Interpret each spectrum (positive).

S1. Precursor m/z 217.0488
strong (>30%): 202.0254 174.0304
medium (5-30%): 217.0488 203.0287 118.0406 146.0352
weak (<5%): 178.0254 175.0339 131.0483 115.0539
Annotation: Likely Bergapten, COc1c2ccoc2cc2oc(=O)ccc12 or a close isomer (C12H8O4, [M+H]+). Class: Coumarins and derivatives. Estimated probability 0.75. Eluted at 311 s.
Candidates for C12H8O4 [M+H]+, with the chance of each: 46% Bergapten, COc1c2ccoc2cc2oc(=O)ccc12 | 6% methoxsalen, COc1c2occc2cc2ccc(=O)oc12 | 6% 4-methoxyfuro[2,3-f]chromen-7-one, COc1cc2oc(=O)ccc2c2occc12 | 42% not listed

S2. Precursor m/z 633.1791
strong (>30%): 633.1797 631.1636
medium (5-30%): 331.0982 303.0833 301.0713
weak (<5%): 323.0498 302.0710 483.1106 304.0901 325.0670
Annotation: Ion formula C28H34NaO15+; adduct and structure open. Eluted at 245 s.

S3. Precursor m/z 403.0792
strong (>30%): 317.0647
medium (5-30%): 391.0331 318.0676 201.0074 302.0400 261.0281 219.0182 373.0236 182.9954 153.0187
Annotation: Reads as metal adduct ion. Estimated probability 0.55. Eluted at 264 s.

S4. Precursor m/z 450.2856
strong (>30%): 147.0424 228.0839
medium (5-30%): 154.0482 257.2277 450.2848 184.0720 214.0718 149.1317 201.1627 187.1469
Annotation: Formula: undetermined. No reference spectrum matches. Eluted at 256 s.

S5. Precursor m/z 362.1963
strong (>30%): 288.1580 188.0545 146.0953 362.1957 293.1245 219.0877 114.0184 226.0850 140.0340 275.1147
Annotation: Candidate ion formulas, none certain: C20H28NO5+, score 0.88. If right, neutral C20H27NO5, [M+H]+. Assuming C20H28NO5+: fragment formulas: 288.1580 C17H22NO3+, 188.0545 C7H10NO5+, 146.0953 C10H12N+, 140.0340 C6H6NO3+, 114.0184 C4H4NO3+. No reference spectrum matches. Eluted at 330 s.

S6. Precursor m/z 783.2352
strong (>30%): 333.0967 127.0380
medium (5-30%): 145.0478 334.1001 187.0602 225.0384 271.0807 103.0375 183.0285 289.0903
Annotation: Tentative composition C35H43O20+. Estimated probability 0.85. Eluted at 275 s.
Peak formulas, by exact mass: 103.0375 C4H7O3+ | 127.0380 C6H7O3+ | 145.0478 C6H9O4+ | 183.0285 C8H7O5+ | 187.0602 C8H11O5+ | 225.0384 C10H9O6+ | 271.0807 C12H15O7+ | 289.0903 C12H17O8+ | 333.0967 C17H17O7+

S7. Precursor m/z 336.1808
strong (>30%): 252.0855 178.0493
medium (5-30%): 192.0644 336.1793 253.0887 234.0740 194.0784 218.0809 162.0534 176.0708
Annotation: Candidate ion formulas, none certain: C18H26NO5+, score 0.60. Assuming C18H26NO5+: fragment formulas: 252.0855 C12H14NO5+, 234.0740 C12H12NO4+, 218.0809 C12H12NO3+, 194.0784 C10H12NO3+, 192.0644 C10H10NO3+, 178.0493 C9H8NO3+, 176.0708 C10H10NO2+, 162.0534 C9H8NO2+. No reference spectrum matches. Eluted at 254 s.

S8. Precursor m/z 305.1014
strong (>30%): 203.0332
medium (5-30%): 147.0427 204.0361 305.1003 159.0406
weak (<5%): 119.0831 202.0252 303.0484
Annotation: Likely Oxypeucedanin, CC(C)(O)C(O)COc1c2ccoc2cc2oc(=O)ccc12 (C16H16O6, [M+H]+). Class: Coumarins and derivatives. Estimated probability 0.81. Eluted at 274 s.
Peak formulas, by exact mass: 147.0427 C9H7O2+ loss of C7H10O4 | 203.0332 C11H7O4+ (*Oc1c2ccoc2cc2oc(=O)ccc12) | 305.1003 precursor
Candidates for C16H16O6 [M+H]+, with the chance of each: 81% Oxypeucedanin, CC(C)(O)C(O)COc1c2ccoc2cc2oc(=O)ccc12 | 19% not listed

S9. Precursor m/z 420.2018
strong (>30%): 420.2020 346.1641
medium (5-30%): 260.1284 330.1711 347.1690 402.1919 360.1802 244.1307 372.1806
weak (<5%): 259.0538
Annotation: Precursor loses H2O to 402.1919, C2H4O2 to 360.1802. Candidate ion formulas, none certain: C22H30NO7+, score 0.76. If right, neutral C22H29NO7, [M+H]+. Assuming C22H30NO7+: peaks explained: 402.1919 C22H28NO6+, 372.1806 C21H26NO5+, 360.1802 C20H26NO5+, 346.1641 C19H24NO5+, 330.1711 C19H24NO4+, 260.1284 C15H18NO3+, 244.1307 C15H18NO2+. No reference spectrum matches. Eluted at 228 s.

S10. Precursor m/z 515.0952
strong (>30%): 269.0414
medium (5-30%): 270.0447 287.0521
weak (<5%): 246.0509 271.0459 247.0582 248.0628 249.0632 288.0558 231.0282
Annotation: Likely Isopimpinellin, COc1c2ccoc2c(OC)c2oc(=O)ccc12 (C13H10O5, [2M+Na]+). Class: Coumarins and derivatives. Another ion of the same compound would help confirm this. Estimated probability 0.75. Eluted at 314 s.

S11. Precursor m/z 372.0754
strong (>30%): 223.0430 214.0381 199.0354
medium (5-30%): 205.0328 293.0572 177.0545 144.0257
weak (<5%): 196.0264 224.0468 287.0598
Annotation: Formula: undetermined. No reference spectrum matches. Eluted at 267 s.

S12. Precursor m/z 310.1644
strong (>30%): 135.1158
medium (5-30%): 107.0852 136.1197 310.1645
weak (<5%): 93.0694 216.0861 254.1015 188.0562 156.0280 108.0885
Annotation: Tentative composition C16H24NO5+. Estimated probability 0.53. Eluted at 220 s.
Peak formulas, by exact mass: 93.0694 C7H9+ | 107.0852 C8H11+ | 135.1158 C10H15+ loss of C6H9NO5 | 216.0861 C9H14NO5+ loss of C7H10 | 310.1645 precursor

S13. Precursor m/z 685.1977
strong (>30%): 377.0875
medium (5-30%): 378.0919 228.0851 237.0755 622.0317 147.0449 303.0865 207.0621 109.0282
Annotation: Tentative composition C30H37O18+. A better scan would help confirm this. Estimated probability 0.73. Eluted at 242 s.
Peak formulas, by exact mass: 109.0282 C6H5O2+ | 147.0449 C9H7O2+ | 207.0621 C11H11O4+ | 237.0755 C12H13O5+ | 303.0865 C16H15O6+

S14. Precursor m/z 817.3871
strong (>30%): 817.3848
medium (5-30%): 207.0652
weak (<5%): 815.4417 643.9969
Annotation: Ion formula C39H54N8NaO10+; adduct and structure open. Another ion of the same compound would help confirm this. Eluted at 302 s.

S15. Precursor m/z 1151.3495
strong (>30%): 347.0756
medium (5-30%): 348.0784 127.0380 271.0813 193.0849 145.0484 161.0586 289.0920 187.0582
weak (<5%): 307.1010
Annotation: C54H64NaO26+; most likely C27H32O13 as [2M+Na]+. No structure assigned. Another ion of the same compound would help confirm this. Estimated probability 0.78. Eluted at 271 s.
Peak formulas, by exact mass: 127.0380 C6H7O3+ | 145.0484 C6H9O4+ | 161.0586 C10H9O2+ | 193.0849 C11H13O3+ | 271.0813 C12H15O7+ | 289.0920 C12H17O8+ | 347.0756 C17H15O8+

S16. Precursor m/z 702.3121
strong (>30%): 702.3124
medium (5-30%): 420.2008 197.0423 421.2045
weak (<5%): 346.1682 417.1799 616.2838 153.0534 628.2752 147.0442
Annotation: Candidate ion formulas, none certain: C36H48NO13+, score 0.16. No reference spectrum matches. Eluted at 300 s.

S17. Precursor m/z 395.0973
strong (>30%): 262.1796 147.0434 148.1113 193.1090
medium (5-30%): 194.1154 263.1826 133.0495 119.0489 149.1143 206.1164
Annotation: Tentative composition C18H19O10+. A better scan would help confirm this. Much of the strong signal is not assigned to this ion. Eluted at 254 s.

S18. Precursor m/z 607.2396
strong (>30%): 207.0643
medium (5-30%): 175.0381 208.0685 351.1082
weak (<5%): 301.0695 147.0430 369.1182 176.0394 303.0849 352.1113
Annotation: C30H39O13+; most likely C30H38O13 as [M+H]+. No structure assigned. Estimated probability 0.75. Eluted at 266 s.
Peak formulas, by exact mass: 147.0430 C9H7O2+ | 175.0381 C10H7O3+ | 207.0643 C11H11O4+ | 301.0695 C16H13O6+ | 369.1182 C17H21O9+

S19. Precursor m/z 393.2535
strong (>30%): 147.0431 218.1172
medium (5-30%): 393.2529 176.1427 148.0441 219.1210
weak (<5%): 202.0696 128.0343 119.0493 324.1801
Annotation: Tentative composition C25H33N2O2+. Estimated probability 0.70. Eluted at 285 s.
Peak formulas, by exact mass: 147.0431 C9H7O2+ | 176.1427 C12H18N+ | 218.1172 C13H16NO2+ loss of C12H17N | 393.2529 precursor

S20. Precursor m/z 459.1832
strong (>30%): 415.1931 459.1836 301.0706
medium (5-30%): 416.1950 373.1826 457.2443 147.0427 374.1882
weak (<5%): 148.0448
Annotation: C19H32NaO11+; most likely C19H32O11 as [M+Na]+. No structure assigned. Estimated probability 0.88. Eluted at 250 s.
Peak formulas, by exact mass: 147.0427 C9H7O2+ | 415.1931 C18H32NaO9+ loss of CO2 | 459.1836 precursor

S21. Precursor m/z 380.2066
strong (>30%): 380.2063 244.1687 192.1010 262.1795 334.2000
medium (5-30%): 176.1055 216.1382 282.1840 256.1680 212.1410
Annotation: C20H30NO6+; most likely C20H29NO6 as [M+H]+. No structure assigned. Estimated probability 0.84. Eluted at 259 s.
Peak formulas, by exact mass: 176.1055 C11H14NO+ | 192.1010 C11H14NO2+ loss of C9H16O4 | 212.1410 C15H18N+ loss of C5H12O6 | 216.1382 C14H18NO+ loss of C6H12O5 | 244.1687 C16H22NO+ loss of C4H8O5 | 256.1680 C17H22NO+ loss of C3H8O5 | 262.1795 C16H24NO2+ loss of C4H6O4 | 282.1840 C19H24NO+ loss of CH6O5 | 334.2000 C19H28NO4+ loss of CH2O2 | 380.2063 precursor

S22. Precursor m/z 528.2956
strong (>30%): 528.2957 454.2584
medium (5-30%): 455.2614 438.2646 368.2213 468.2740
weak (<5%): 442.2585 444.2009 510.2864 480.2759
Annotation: Precursor loses H2O to 510.2864, C2H4O2 to 468.2740. Candidate ion formulas, none certain: C30H42NO7+, score 0.82. Assuming C30H42NO7+: main product ions: 510.2864 C30H40NO6+, 480.2759 C29H38NO5+, 468.2740 C28H38NO5+, 454.2584 C27H36NO5+, 444.2009 C24H30NO7+, 442.2585 C26H36NO5+, 438.2646 C27H36NO4+, 368.2213 C23H30NO3+. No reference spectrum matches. Eluted at 335 s.

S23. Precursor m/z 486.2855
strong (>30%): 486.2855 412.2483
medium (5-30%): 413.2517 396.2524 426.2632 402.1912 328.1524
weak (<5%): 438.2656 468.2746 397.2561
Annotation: Tentative composition C28H40NO6+. Estimated probability 0.53. Eluted at 332 s.
Peak formulas, by exact mass: 328.1524 C19H22NO4+ loss of C9H18O2 | 396.2524 C25H34NO3+ loss of C3H6O3 | 402.1912 C22H28NO6+ loss of C6H12 | 412.2483 C25H34NO4+ loss of C3H6O2 | 426.2632 C26H36NO4+ loss of C2H4O2 | 438.2656 C27H36NO4+ loss of CH4O2 | 468.2746 C28H38NO5+ loss of H2O | 486.2855 precursor

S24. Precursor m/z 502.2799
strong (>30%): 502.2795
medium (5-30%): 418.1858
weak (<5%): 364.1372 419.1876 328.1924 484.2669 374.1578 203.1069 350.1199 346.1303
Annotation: Precursor loses H2O to 484.2669. Candidate ion formulas, none certain: C28H40NO7+, score 0.85. Assuming C28H40NO7+: assigned ions: 484.2669 C28H38NO6+, 418.1858 C22H28NO7+, 374.1578 C20H24NO6+, 364.1372 C18H22NO7+, 350.1199 C17H20NO7+, 328.1924 C20H26NO3+, 203.1069 C13H15O2+. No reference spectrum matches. Eluted at 319 s.

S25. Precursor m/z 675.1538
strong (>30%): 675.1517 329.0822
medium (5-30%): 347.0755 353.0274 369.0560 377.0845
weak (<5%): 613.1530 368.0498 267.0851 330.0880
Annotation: C29H32NaO17+; most likely C29H32O17 as [M+Na]+. No structure assigned. Estimated probability 0.76. Eluted at 251 s.
Peak formulas, by exact mass: 613.1530 C28H30NaO14+ loss of CH2O3 | 675.1517 precursor

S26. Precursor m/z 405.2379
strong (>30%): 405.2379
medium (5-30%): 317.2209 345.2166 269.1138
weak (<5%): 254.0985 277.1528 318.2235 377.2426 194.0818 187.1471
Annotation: Precursor loses CO to 377.2426, C2H4O2 to 345.2166. Candidate ion formulas, none certain: C22H33N2O5+, score 0.28. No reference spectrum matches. Eluted at 285 s.

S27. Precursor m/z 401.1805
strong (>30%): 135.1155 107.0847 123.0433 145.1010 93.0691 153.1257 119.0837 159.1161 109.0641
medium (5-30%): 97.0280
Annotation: C19H29O9+; most likely C19H28O9 as [M+H]+. No structure assigned. Estimated probability 0.87. Eluted at 232 s.
Peak formulas, by exact mass: 93.0691 C7H9+ | 97.0280 C5H5O2+ | 107.0847 C8H11+ | 109.0641 C7H9O+ | 119.0837 C9H11+ | 123.0433 C7H7O2+ | 135.1155 C10H15+ | 145.1010 C11H13+ | 153.1257 C10H17O+ | 159.1161 C12H15+

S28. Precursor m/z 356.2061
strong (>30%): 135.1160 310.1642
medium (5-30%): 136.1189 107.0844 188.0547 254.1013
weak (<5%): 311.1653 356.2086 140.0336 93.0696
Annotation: Tentative composition C18H30NO6+. Estimated probability 0.53. Eluted at 242 s.
Peak formulas, by exact mass: 107.0844 C8H11+ | 135.1160 C10H15+ | 188.0547 C7H10NO5+ loss of C11H20O | 254.1013 C12H16NO5+ loss of C6H14O | 310.1642 C16H24NO5+ loss of C2H6O | 356.2086 precursor

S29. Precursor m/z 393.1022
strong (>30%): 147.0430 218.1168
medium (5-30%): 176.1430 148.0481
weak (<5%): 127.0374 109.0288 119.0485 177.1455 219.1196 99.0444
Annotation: Ion formula C15H21O12+; adduct and structure open. A better scan would help confirm this. Estimated probability 0.97. Eluted at 281 s.
Peak formulas, by exact mass: 109.0288 C6H5O2+ | 119.0485 C8H7O+ | 127.0374 C6H7O3+ | 147.0430 C9H7O2+

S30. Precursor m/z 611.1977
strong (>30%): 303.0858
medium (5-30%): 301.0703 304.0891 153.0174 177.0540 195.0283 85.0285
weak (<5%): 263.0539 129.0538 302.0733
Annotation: [M+H]+ of C28H34O15; a weak lead is Hesperidin, COc1ccc(C2CC(=O)c3c(O)cc(OC4OC(COC5OC(C)C(O)C(O)C5O)C(O)C(O)C4O)cc3O2)cc1O or something close to it. Class: Flavonoids. Estimated probability 0.52. Eluted at 244 s.
Peak formulas, by exact mass: 85.0285 C4H5O2+ | 129.0538 C6H9O3+ | 153.0174 C7H5O4+ | 177.0540 C10H9O3+ | 195.0283 C9H7O5+ | 263.0539 C13H11O6+ | 301.0703 C16H13O6+ | 303.0858 C16H15O6+
Candidates for C28H34O15 [M+H]+, with the chance of each: 52% Hesperidin, COc1ccc(C2CC(=O)c3c(O)cc(OC4OC(COC5OC(C)C(O)C(O)C5O)C(O)C(O)C4O)cc3O2)cc1O | 15% Neohesperidin, COc1ccc(C2CC(=O)c3c(O)cc(OC4OC(CO)C(O)C(O)C4OC4OC(C)C(O)C(O)C4O)cc3O2)cc1O | 33% not listed

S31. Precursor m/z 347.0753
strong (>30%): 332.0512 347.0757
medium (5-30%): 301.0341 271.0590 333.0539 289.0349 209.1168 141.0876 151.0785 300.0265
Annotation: Likely Limocitrin, COc1cc(-c2oc3c(OC)c(O)cc(O)c3c(=O)c2O)ccc1O or a close isomer (C17H14O8, [M+H]+). Class: Flavonoids. Estimated probability 0.89. Eluted at 240 s.
Peak formulas, by exact mass: 271.0590 C15H11O5+ loss of C2H4O3 | 289.0349 C14H9O7+ loss of C3H6O | 301.0341 C15H9O7+ loss of C2H6O | 347.0757 precursor
Candidates for C17H14O8 [M+H]+, with the chance of each: 21% Limocitrin, COc1cc(-c2oc3c(OC)c(O)cc(O)c3c(=O)c2O)ccc1O | 4% Gossypetin 8,4'-dimethyl ether, COc1ccc(-c2oc3c(OC)c(O)cc(O)c3c(=O)c2O)cc1O | 75% not listed

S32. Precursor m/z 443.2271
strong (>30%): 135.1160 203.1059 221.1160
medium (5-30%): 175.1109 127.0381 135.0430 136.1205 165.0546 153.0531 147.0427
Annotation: Tentative composition C22H35O9+. Estimated probability 0.65. Eluted at 334 s.
Peak formulas, by exact mass: 127.0381 C6H7O3+ | 135.0430 C8H7O2+ | 135.1160 C10H15+ | 147.0427 C9H7O2+ | 153.0531 C8H9O3+ | 165.0546 C9H9O3+ | 175.1109 C12H15O+ | 203.1059 C13H15O2+ | 221.1160 C13H17O3+

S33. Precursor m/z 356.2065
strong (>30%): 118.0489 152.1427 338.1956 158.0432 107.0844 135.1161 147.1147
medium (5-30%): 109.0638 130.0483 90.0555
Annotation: Tentative composition C18H30NO6+. Estimated probability 0.64. Eluted at 278 s.
Peak formulas, by exact mass: 90.0555 C3H8NO2+ | 107.0844 C8H11+ | 109.0638 C7H9O+ | 118.0489 C4H8NO3+ | 130.0483 C5H8NO3+ | 135.1161 C10H15+ | 147.1147 C11H15+ | 152.1427 C10H18N+ | 158.0432 C6H8NO4+ loss of C12H22O2 | 338.1956 C18H28NO5+ loss of H2O

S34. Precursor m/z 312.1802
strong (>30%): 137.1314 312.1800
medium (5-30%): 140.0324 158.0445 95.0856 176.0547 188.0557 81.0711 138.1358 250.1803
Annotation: C16H26NO5+; most likely C16H25NO5 as [M+H]+. No structure assigned. Estimated probability 0.74. Eluted at 257 s.
Peak formulas, by exact mass: 95.0856 C7H11+ | 137.1314 C10H17+ loss of C6H9NO5 | 140.0324 C6H6NO3+ loss of C10H20O2 | 158.0445 C6H8NO4+ loss of C10H18O | 176.0547 C6H10NO5+ loss of C10H16 | 188.0557 C7H10NO5+ loss of C9H16 | 250.1803 C15H24NO2+ loss of CH2O3 | 312.1800 precursor

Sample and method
Source given for the study: food metagenome
Instrument: maXis
Material: food and beverage
Method: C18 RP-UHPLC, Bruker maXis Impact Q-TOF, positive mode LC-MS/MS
Extract: ethanol
Data set: Global Foodomics dataset 3500
